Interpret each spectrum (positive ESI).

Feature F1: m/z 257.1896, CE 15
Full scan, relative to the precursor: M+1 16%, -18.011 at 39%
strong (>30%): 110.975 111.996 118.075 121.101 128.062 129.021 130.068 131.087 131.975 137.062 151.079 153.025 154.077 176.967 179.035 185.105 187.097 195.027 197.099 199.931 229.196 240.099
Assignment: Ion formula C18H25O+; adduct and structure open. This scan alone may not settle the call. Some main peaks are unassigned, so the spectrum may be mixed. Eluted at 352 s.

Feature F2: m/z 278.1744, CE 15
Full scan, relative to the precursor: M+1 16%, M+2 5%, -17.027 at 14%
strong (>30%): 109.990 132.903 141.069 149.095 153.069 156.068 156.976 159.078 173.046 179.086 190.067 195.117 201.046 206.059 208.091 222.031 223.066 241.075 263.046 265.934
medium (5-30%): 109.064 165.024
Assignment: Ion formula C16H24NO3+; adduct and structure open. This scan alone may not settle the call. Some main peaks are unassigned, so the spectrum may be mixed. Eluted at 360 s.

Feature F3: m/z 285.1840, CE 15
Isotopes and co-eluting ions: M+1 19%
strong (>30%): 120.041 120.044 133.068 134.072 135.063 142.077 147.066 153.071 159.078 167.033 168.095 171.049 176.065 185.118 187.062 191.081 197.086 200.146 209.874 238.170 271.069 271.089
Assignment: Ion formula C19H25O2+; adduct and structure open. This scan alone may not settle the call. Some main peaks are unassigned, so the spectrum may be mixed. Eluted at 353 s.

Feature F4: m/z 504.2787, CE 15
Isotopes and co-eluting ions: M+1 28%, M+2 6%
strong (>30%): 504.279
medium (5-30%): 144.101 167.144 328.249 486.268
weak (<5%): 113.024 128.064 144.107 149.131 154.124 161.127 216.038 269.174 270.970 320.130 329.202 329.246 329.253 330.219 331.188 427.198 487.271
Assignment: Mass differences fit H2O to 486.268, C6H8O6 to 328.249. Fragments with one fitting formula: 167.144 C11H19O+, 154.124 C9H16NO+, 113.024 C5H5O3+. Formula: undetermined. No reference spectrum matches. Eluted at 398 s.

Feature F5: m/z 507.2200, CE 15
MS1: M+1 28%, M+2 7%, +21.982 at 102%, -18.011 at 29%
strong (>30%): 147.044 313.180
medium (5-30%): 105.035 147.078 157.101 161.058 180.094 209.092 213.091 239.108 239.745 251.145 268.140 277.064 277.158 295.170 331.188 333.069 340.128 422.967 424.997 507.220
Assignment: Ion formula probably C26H35O10+. This ion alone may not settle the call. Estimated probability 0.68. Eluted at 315 s.
Annotated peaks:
- 105.035 = C7H5O+
- 147.044 = C9H7O2+
- 157.101 = C12H13+
- 213.091 = C14H13O2+
- 239.108 = C16H15O2+
- 251.145 = C18H19O+
- 277.158 = C20H21O+
- 295.170 = C20H23O2+
- 313.180 = C20H25O3+
- 331.188 = C20H27O4+
- 507.220 = precursor

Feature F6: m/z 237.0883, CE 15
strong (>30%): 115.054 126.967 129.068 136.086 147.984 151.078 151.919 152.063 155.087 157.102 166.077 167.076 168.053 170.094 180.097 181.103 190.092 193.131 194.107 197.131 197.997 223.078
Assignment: Fragments with one fitting formula: 157.102 C12H13+, 155.087 C12H11+, 115.054 C9H7+. Formula: undetermined. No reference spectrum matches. The spectrum may be mixed. Eluted at 377 s.

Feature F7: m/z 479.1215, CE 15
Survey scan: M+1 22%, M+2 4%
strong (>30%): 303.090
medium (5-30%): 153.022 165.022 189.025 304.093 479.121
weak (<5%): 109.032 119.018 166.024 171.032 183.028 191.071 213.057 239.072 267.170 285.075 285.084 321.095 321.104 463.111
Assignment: Ion formula C22H23O12+; adduct and structure open. This scan alone may not settle the call. Eluted at 311 s.

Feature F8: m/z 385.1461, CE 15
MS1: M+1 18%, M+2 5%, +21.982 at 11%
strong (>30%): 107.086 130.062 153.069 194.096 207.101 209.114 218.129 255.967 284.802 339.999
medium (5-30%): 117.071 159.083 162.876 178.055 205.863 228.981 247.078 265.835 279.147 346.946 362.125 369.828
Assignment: Mass differences fit C6H8O6 to 209.114. Fragments with one fitting formula: 117.071 C9H9+, 107.086 C8H11+. Formula: undetermined. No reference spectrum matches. Eluted at 283 s.

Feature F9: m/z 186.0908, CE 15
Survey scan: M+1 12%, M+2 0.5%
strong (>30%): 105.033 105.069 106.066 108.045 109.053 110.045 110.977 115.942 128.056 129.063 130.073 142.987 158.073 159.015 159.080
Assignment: Ion formula probably C12H12NO+. Estimated probability 0.66. Eluted at 339 s.
Ranked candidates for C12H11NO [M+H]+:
- 4-Hydroxydiphenylamine, Oc1ccc(Nc2ccccc2)cc1: 43%
- 3-hydroxydiphenylamine, Oc1cccc(Nc2ccccc2)c1: 5%
- other: 52%
Annotated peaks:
- 105.033 = C7H5O+ (loss of C5H7N)
- 105.069 = C8H9+ (loss of C4H3NO)
- 106.066 = C7H8N+ (loss of C5H4O)
- 108.045 = C6H6NO+ (loss of C6H6)
- 159.080 = C11H11O+ (loss of HCN)

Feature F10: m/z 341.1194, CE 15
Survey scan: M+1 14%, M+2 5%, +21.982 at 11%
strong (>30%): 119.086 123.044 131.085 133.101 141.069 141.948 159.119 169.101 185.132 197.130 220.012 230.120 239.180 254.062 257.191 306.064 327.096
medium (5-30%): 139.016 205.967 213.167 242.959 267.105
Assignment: Fragments with one fitting formula: 119.086 C9H11+. Formula: undetermined. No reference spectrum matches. Eluted at 348 s.

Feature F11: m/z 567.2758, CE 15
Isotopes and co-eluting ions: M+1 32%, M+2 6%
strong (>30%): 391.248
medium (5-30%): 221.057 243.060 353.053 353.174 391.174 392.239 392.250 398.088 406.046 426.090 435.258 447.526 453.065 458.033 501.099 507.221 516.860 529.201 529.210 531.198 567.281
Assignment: Likely formula C27H44O11 ([M+Na]+, ion C27H44NaO11+). This scan alone may not settle the call. Estimated probability 0.84. Eluted at 312 s.
Annotated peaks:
- 391.174 = C19H28NaO7+
- 507.221 = C24H36NaO10+ (loss of C3H8O)
- 567.281 = precursor

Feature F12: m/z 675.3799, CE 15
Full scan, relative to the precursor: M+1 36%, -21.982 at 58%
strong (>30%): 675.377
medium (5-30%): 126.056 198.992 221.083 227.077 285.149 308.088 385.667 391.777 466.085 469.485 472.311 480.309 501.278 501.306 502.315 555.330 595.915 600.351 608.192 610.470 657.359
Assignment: Likely formula C34H56N2O10 ([M+Na]+, ion C34H56N2NaO10+). This ion alone may not settle the call. Estimated probability 0.80. Eluted at 386 s.
Annotated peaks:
- 126.056 = C6H8NO2+
- 227.077 = C7H15O8+
- 285.149 = C18H21O3+
- 472.311 = C21H46NO10+
- 480.309 = C28H43NNaO4+
- 600.351 = C32H51NNaO8+ (loss of C2H5NO2)
- 675.377 = precursor

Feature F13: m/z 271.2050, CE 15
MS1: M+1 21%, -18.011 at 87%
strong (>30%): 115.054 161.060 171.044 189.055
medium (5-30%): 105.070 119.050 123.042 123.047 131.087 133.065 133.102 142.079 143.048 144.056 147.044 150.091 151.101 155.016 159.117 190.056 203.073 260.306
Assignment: Ion formula C19H27O+; adduct and structure open. This scan alone may not settle the call. Some main peaks are unassigned, so the spectrum may be mixed. Eluted at 381 s.

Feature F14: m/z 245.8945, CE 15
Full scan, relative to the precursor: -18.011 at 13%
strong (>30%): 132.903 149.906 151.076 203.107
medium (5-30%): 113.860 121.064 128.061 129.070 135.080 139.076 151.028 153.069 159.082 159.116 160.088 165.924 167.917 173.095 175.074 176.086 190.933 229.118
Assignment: Reads as inorganic or metal-containing ion. This scan alone may not settle the call. Estimated probability 0.78. Eluted at 309 s.

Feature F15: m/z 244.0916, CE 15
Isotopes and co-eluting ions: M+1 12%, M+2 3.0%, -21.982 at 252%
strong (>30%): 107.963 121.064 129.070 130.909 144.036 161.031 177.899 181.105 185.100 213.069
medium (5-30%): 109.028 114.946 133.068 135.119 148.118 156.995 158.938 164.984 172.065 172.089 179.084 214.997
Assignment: Fragments with one fitting formula: 129.070 C10H9+. Formula: undetermined. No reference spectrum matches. Eluted at 340 s.

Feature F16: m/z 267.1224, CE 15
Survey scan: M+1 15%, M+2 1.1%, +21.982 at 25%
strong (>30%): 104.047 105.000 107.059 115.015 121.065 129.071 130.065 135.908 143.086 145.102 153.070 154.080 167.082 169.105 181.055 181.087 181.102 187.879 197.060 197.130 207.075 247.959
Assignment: Ion formula probably C14H19O5+. This scan alone may not settle the call. Some main peaks are unassigned, so the spectrum may be mixed. Eluted at 385 s.

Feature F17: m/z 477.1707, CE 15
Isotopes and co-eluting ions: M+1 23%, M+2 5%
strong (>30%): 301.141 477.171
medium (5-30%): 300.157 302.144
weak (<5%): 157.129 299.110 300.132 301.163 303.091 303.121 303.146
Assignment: [M+Na]+ of C22H30O10; a weak lead is alpha-CEHC glucuronide, Cc1c(C)c2c(c(C)c1OC1OC(C(=O)O)C(O)C(O)C1O)CCC(C)(CCC(=O)O)O2 or something close to it. Class: Organooxygen compounds. Estimated probability 0.55. Eluted at 356 s.
Ranked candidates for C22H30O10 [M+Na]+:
- alpha-CEHC glucuronide, Cc1c(C)c2c(c(C)c1OC1OC(C(=O)O)C(O)C(O)C1O)CCC(C)(CCC(=O)O)O2: 20%
- other: 80%
Annotated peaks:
- 301.141 = C16H22NaO4+
- 477.171 = precursor

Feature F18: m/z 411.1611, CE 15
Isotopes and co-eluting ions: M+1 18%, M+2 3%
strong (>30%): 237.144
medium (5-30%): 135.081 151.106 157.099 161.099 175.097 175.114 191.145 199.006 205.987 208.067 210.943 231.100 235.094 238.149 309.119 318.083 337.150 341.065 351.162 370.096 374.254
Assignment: Fragments with one fitting formula: 135.081 C9H11O+. Formula: undetermined. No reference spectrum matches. Eluted at 365 s.

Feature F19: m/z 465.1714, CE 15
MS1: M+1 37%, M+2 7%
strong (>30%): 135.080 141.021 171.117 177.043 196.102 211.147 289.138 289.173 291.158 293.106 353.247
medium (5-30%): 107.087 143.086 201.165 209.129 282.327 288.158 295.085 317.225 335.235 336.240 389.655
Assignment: Mass differences fit C6H8O6 to 289.138. Fragments with one fitting formula: 171.117 C13H15+, 143.086 C11H11+, 107.087 C8H11+. Formula: undetermined. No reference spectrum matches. Eluted at 397 s.

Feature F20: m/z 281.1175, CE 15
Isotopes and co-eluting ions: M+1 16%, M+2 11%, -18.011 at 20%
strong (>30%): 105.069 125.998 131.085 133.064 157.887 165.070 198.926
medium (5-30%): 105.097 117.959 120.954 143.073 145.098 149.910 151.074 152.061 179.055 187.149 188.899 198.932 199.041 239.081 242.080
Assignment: Ion formula probably C18H17O3+. Some main peaks are unassigned, so the spectrum may be mixed. Eluted at 308 s.

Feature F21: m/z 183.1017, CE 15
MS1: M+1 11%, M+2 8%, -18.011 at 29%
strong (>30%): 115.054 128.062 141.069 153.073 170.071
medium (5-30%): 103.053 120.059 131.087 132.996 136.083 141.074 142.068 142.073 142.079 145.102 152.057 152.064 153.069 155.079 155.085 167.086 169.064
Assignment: Ion formula probably C10H15O3+. Some main peaks are unassigned, so the spectrum may be mixed. Eluted at 385 s.

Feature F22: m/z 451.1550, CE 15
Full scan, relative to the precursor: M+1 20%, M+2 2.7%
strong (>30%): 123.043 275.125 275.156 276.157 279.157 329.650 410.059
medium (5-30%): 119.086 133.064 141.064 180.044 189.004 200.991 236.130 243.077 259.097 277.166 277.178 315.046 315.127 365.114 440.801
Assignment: Mass differences fit C6H8O6 to 275.125. Fragments with one fitting formula: 119.086 C9H11+. Formula: undetermined. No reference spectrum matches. Eluted at 336 s.

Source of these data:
Instrument: Waters SYNAPT G2-S
